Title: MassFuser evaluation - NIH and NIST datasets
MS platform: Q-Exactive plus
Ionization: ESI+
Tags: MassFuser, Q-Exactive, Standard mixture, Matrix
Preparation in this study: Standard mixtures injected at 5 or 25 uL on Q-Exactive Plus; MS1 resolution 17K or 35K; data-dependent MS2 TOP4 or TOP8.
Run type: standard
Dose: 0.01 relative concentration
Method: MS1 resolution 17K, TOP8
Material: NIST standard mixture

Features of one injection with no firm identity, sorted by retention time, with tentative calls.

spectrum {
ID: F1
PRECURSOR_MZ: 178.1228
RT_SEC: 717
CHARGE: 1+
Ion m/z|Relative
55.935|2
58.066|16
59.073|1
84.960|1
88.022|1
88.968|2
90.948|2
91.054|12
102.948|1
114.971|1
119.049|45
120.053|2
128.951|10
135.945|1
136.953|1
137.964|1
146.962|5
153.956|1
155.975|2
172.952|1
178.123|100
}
Tentatively trimethyl(phenacyl)azanium, C[N+](C)(C)CC(=O)c1ccccc1 (C11H16NO, [M]+). Confidence 0.60.
Ranked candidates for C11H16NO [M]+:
- trimethyl(phenacyl)azanium, C[N+](C)(C)CC(=O)c1ccccc1 0.60
- something else 0.40
Peaks:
- 178.123 C11H16NO+ precursor
- 119.049 C8H7O+ (C3H9N lost)
- 91.054 C7H7+ (C4H9NO lost)
- 58.066 C3H8N+

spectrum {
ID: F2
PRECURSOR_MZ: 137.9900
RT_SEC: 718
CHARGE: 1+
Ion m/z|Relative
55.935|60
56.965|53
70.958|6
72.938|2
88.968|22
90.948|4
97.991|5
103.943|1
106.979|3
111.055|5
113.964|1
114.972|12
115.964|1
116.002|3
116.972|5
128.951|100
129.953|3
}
Likely inorganic or metal-containing ion. Confidence 0.80.

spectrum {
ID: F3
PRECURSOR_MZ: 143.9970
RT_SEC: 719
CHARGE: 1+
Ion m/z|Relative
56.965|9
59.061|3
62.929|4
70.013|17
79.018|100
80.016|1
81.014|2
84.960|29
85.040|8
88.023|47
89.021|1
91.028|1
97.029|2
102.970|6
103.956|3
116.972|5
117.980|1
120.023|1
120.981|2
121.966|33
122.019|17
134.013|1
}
No confident formula. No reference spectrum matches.

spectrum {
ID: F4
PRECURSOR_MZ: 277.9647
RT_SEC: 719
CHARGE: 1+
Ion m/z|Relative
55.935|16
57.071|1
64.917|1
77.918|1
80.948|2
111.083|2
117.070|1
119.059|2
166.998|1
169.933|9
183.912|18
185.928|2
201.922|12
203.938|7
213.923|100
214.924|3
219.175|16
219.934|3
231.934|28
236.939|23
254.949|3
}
Likely inorganic or metal-containing ion. Confidence 0.80.

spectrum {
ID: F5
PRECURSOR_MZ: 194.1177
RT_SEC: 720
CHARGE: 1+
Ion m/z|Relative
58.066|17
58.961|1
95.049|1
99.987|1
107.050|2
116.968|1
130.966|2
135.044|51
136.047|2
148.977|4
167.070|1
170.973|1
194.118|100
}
Tentatively (4-carboxyphenyl)methyl-trimethylazanium, C[N+](C)(C)Cc1ccc(C(=O)O)cc1 (C11H16NO2, [M]+). Confidence 0.57.
Ranked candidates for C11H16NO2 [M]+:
- (4-carboxyphenyl)methyl-trimethylazanium, C[N+](C)(C)Cc1ccc(C(=O)O)cc1 0.57
- (3-carboxyphenyl)methyl-trimethylazanium, C[N+](C)(C)Cc1cccc(C(=O)O)c1 0.06
- something else 0.37
Peaks:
- 194.118 C11H16NO2+ precursor
- 135.044 C8H7O2+ (C3H9N lost)
- 107.050 C7H7O+ (C4H9NO lost)
- 58.066 C3H8N+

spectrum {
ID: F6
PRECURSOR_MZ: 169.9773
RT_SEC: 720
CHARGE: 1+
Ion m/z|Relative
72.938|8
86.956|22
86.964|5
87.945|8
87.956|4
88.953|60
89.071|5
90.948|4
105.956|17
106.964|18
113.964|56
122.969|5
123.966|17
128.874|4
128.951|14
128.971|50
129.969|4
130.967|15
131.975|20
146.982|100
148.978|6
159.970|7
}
Likely inorganic or metal-containing ion. Confidence 0.80.

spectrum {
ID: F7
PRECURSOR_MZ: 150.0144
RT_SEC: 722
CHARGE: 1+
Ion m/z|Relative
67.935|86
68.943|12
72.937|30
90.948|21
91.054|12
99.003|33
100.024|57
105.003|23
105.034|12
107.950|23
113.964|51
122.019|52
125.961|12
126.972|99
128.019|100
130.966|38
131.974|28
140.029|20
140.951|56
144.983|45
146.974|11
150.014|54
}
Precursor loses CO to 122.019. No confident formula. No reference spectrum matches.

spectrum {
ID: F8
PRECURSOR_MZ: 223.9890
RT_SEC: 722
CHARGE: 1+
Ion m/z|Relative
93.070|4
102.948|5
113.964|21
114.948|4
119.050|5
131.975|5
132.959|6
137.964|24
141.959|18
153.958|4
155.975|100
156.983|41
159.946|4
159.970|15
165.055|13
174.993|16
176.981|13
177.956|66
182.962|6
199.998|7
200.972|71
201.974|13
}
Likely inorganic or metal-containing ion. Confidence 0.80.
